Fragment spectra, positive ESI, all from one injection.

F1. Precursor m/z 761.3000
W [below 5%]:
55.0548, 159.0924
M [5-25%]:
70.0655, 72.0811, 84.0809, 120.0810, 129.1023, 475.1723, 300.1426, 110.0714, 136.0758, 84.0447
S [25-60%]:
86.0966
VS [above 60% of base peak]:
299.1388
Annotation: Assigned ions: 299.1388 C17H19N2O3+, 86.0966 C5H12N+. Ion formula probably C39H45N4O12+. Confidence 0.62. It comes off at 5.2 min.
Candidates for C39H44N4O12 [M+H]+, with the chance of each: Bilirubin glucuronide, C=CC1=C(C)C(=Cc2[nH]c(Cc3[nH]c(C=C4NC(=O)C(C)=C4C=C)c(C)c3CCC(=O)O)c(CCC(=O)OC3OC(C(=O)O)C(O)C(O)C3O)c2C)NC1=O (0.30); mono(glucosyluronic acid)bilirubin, C=CC1=C(C)C(=Cc2[nH]c(Cc3[nH]c(C=C4NC(=O)C(C)=C4C=C)c(C)c3CCC(=O)OC3OC(C(=O)O)C(O)C(O)C3O)c(CCC(=O)O)c2C)NC1=O (0.15); not listed (0.55)

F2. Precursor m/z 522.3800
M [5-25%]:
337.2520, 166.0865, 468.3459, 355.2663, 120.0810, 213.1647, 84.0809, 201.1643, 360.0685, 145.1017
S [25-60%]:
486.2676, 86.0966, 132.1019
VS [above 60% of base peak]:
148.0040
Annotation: [M+H]+ of C30H51NO6; probably Leucocholic acid, CC(C)CC(NC(=O)CCC(C)C1CCC2C3C(O)CC4CC(O)CCC4(C)C3CC(O)C12C)C(=O)O or a near isomer. Class: Steroids and steroid derivatives. This scan alone may not settle the call. Confidence 0.86. It comes off at 5.2 min.
Candidates for C30H51NO6 [M+H]+, with the chance of each: Leucocholic acid, CC(C)CC(NC(=O)CCC(C)C1CCC2C3C(O)CC4CC(O)CCC4(C)C3CC(O)C12C)C(=O)O (0.06); Ile-CA, CCC(C)C(NC(=O)CCC(C)C1CCC2C3C(O)CC4CC(O)CCC4(C)C3CC(O)C12C)C(=O)O (0.05); CC(CCC(=O)NCCCCCC(=O)O)C1CCC2C3C(O)CC4CC(O)CCC4(C)C3CC(O)C12C (0.05); CCC(C)C(NC(=O)CCC(C)C1CCC2C3CC(O)C4CC(O)CCC4(C)C3CC(O)C12C)C(=O)O (0.03); COC(=O)C(NC(=O)CCC(C)C1CCC2C3C(O)CC4CC(O)CCC4(C)C3CC(O)C12C)C(C)C (0.03); not listed (0.78)

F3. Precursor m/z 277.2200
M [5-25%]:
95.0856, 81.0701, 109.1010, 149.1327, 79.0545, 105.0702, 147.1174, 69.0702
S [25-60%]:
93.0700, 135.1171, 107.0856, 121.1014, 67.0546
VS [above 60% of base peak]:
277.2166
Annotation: Ranked ion formulas (unconfirmed): C15H33O2S+ 0.18. Small ions: 69.0702 C5H9+, 67.0546 C5H7+. It comes off at 5.2 min.

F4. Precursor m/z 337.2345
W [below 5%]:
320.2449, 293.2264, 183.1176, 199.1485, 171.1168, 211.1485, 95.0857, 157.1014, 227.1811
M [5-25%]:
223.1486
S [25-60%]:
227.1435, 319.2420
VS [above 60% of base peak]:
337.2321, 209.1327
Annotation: Small ions: 95.0857 C7H11+. It comes off at 5.2 min.

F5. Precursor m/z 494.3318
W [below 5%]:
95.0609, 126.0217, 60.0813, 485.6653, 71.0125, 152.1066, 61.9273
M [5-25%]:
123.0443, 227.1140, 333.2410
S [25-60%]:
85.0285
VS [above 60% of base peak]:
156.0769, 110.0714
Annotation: C25H44N5O5+; most likely C25H43N5O5 as [M+H]+. No structure assigned. This scan alone may not settle the call. Confidence 0.76. It comes off at 5.2 min.
Candidates for C25H43N5O5 [M+H]+, with the chance of each: CCCCCCCCCCCCCC(=O)NCC(=O)NC(C)C(=O)NC(Cc1cnc[nH]1)C(=O)O (0.46); not listed (0.54)

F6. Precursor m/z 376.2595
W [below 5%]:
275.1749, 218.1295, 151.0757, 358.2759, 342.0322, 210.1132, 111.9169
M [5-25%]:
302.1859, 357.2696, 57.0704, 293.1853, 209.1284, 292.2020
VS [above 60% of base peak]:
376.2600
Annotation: Assigned ions: 302.1859 C17H24N3O2+, 57.0704 C4H9+. Likely CC(C)(C)C(=O)Nc1cc(NC(=O)C(C)(C)C)cc(NC(=O)C(C)(C)C)c1 (C21H33N3O3, [M+H]+). Confidence 0.73. It comes off at 5.2 min.
Candidates for C21H33N3O3 [M+H]+, with the chance of each: CC(C)(C)C(=O)Nc1cc(NC(=O)C(C)(C)C)cc(NC(=O)C(C)(C)C)c1 (0.73); not listed (0.27)

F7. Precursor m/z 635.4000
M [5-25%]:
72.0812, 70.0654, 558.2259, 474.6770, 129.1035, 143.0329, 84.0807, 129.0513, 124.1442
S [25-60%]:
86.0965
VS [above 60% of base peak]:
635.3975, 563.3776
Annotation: Small ions: 86.0965 C5H12N+, 72.0812 C4H10N+, 70.0654 C4H8N+. Commonly read as 86.0965 (leucine or isoleucine immonium), though other structures fit. It comes off at 5.3 min.

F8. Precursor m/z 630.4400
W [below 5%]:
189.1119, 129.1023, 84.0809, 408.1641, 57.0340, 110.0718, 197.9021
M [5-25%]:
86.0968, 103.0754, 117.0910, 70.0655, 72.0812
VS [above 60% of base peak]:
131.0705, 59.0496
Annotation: Peaks explained: 131.0705 C6H11O3+, 59.0496 C3H7O+. Ion formula probably C30H64NO12+. Confidence 0.57. It comes off at 5.3 min.

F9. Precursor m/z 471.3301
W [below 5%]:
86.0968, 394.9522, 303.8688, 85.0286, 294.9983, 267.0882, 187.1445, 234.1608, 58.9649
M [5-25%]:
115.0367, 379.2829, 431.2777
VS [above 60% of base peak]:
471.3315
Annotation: Small ions: 86.0968 C5H12N+, 85.0286 C4H5O2+. It comes off at 5.3 min.

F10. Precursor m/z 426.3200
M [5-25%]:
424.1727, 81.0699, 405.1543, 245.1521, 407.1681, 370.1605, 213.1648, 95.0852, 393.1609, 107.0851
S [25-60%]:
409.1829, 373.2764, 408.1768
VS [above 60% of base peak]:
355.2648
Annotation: Fragment formulas: 355.2648 C24H35O2+, 213.1648 C16H21+, 95.0852 C7H11+, 81.0699 C6H9+. [M+NH4]+ of C24H40O5; probably cholic acid, CC(CCC(=O)O)C1CCC2C3C(O)CC4CC(O)CCC4(C)C3CC(O)C12C or a near isomer. It comes off at 5.3 min.

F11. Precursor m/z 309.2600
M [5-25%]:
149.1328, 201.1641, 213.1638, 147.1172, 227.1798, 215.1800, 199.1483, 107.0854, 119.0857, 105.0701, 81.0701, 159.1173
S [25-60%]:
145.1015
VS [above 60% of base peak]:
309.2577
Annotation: Small ions: 149.1328 C11H17+, 147.1172 C11H15+, 107.0854 C8H11+. It comes off at 5.3 min.

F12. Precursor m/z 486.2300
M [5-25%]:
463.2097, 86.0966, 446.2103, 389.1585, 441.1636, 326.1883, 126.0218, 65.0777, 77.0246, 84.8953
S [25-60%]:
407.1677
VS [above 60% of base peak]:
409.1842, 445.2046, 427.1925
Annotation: Ranked ion formulas (unconfirmed): C27H36NO5S+ 0.53. Assuming C27H36NO5S+: main product ions: 445.2046 C25H33O5S+, 427.1925 C25H31O4S+, 409.1842 C25H29O3S+, 407.1677 C25H27O3S+. It comes off at 5.3 min.

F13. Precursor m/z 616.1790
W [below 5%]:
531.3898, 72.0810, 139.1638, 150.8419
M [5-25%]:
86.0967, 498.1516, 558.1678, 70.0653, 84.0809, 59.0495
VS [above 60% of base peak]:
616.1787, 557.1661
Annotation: Small ions: 86.0967 C5H12N+, 84.0809 C5H10N+, 70.0653 C4H8N+. Commonly read as 86.0967 (leucine or isoleucine immonium), though other structures fit. It comes off at 5.3 min.

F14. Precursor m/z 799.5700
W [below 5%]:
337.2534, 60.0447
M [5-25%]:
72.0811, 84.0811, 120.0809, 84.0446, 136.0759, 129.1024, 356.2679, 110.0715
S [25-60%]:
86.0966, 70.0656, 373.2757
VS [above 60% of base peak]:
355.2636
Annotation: Small ions: 86.0966 C5H12N+, 72.0811 C4H10N+, 70.0656 C4H8N+. Commonly read as 86.0966 (leucine or isoleucine immonium), 70.0656 (proline immonium), though other structures fit. It comes off at 5.4 min.

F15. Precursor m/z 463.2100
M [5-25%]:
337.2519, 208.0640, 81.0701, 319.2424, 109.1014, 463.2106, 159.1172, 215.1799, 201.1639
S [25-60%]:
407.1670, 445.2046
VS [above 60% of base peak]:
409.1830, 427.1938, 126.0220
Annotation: Small ions: 159.1172 C12H15+, 109.1014 C8H13+, 81.0701 C6H9+. It comes off at 5.4 min.

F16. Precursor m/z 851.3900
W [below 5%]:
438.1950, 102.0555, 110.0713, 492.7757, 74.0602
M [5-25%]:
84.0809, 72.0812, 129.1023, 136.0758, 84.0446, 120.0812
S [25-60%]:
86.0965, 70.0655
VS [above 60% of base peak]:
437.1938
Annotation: Small ions: 86.0965 C5H12N+, 84.0809 C5H10N+, 70.0655 C4H8N+. Commonly read as 86.0965 (leucine or isoleucine immonium), 84.0809 (lysine or pipecolate immonium), 70.0655 (proline immonium), though other structures fit. It comes off at 5.5 min.

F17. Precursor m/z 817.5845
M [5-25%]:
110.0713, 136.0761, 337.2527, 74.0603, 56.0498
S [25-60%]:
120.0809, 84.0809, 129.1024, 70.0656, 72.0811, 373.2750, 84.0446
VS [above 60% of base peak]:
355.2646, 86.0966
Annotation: Small ions: 120.0809 C8H10N+, 86.0966 C5H12N+, 84.0809 C5H10N+. Commonly read as 120.0809 (phenylalanine immonium), 86.0966 (leucine or isoleucine immonium), 84.0809 (lysine or pipecolate immonium), though other structures fit. It comes off at 5.5 min.

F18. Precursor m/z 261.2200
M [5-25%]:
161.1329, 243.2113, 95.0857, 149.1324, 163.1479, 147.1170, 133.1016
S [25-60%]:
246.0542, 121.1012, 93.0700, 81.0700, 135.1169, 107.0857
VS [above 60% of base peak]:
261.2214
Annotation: Composition C18H29O+; not identified further. Confidence 1.00. It comes off at 5.5 min.

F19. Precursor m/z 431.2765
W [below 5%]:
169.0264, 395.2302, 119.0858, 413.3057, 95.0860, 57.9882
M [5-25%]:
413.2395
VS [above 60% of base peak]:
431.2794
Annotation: Ion formula probably C24H40NaO5+. This ion alone may not settle the call. It comes off at 5.6 min.

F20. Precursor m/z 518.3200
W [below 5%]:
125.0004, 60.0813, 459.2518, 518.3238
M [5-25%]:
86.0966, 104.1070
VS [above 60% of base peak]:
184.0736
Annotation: Ion formula probably C24H50NNaO7P+. This ion alone may not settle the call. Confidence 0.89. It comes off at 5.6 min.

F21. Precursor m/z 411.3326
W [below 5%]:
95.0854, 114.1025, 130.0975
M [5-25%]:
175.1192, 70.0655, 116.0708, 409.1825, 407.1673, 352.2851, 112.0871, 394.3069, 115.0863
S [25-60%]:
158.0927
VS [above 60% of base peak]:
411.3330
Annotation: C22H43N4O3+; most likely C22H42N4O3 as [M+H]+. No structure assigned. Class: Carboxylic acids and derivatives. This scan alone may not settle the call. Confidence 0.91. It comes off at 5.6 min.

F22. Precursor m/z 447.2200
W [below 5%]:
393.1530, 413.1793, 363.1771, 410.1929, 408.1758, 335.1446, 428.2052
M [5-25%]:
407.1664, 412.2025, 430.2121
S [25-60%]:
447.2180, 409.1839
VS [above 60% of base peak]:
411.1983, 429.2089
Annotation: Ion formula probably C26H28FN4O2+. This scan alone may not settle the call. Confidence 0.66. It comes off at 5.6 min.

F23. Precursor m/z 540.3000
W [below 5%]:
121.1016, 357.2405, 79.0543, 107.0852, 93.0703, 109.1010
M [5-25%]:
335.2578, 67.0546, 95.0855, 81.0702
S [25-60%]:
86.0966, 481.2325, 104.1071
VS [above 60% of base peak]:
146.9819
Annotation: Small ions: 104.1071 C5H14NO+, 86.0966 C5H12N+, 67.0546 C5H7+. Commonly read as 104.1071 (choline), 86.0966 (leucine or isoleucine immonium), though other structures fit. It comes off at 5.6 min.

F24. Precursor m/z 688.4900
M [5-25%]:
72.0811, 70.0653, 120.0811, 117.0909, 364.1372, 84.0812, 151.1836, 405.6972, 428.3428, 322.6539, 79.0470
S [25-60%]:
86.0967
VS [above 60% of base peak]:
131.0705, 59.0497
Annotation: Ranked ion formulas (unconfirmed): C37H71NO8P+ 0.62. Top candidate: [M+H]+ of C37H70NO8P. Assuming C37H71NO8P+: peaks explained: 131.0705 C6H11O3+, 86.0967 C5H12N+, 72.0811 C4H10N+, 59.0497 C3H7O+. It comes off at 5.6 min.

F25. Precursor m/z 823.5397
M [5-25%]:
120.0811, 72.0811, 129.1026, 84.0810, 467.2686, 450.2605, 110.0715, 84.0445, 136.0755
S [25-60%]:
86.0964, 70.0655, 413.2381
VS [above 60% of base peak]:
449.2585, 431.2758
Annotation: Small ions: 120.0811 C8H10N+, 86.0964 C5H12N+, 70.0655 C4H8N+. Commonly read as 120.0811 (phenylalanine immonium), 86.0964 (leucine or isoleucine immonium), 70.0655 (proline immonium), though other structures fit. It comes off at 5.6 min.

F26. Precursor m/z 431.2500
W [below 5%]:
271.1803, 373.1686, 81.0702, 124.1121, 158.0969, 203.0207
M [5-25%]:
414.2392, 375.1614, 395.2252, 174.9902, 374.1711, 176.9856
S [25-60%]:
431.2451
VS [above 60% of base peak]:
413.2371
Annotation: Ranked ion formulas (unconfirmed): C18H39O11+ 0.11. It comes off at 5.6 min.

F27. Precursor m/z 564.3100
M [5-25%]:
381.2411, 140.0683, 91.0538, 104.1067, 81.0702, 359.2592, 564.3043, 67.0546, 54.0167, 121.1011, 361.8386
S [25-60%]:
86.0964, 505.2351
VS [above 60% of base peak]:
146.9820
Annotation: Small ions: 104.1067 C5H14NO+, 91.0538 C7H7+, 86.0964 C5H12N+. Commonly read as 86.0964 (leucine or isoleucine immonium), though other structures fit. It comes off at 5.7 min.

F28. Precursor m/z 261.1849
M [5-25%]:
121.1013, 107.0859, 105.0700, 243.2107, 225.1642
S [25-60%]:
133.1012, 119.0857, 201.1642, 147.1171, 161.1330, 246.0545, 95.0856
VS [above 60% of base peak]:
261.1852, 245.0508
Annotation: Main product ions: 201.1642 C15H21+, 147.1171 C11H15+, 133.1012 C10H13+, 119.0857 C9H11+. Composition C17H25O2+; not identified further. Confidence 1.00. It comes off at 5.7 min.

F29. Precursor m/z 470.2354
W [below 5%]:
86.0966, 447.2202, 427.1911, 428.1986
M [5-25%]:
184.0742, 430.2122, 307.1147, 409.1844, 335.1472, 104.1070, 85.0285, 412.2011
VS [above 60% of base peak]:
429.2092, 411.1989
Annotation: Small ions: 104.1070 C5H14NO+, 85.0285 C4H5O2+. It comes off at 5.7 min.

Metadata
Organism or sample type: Mus musculus
MS platform: Q Exactive
Extract: methanol-water (1:1)
Material: jejunum
Method: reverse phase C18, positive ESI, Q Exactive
Title: ABX 3D Mouse Plates 1-16
Accession: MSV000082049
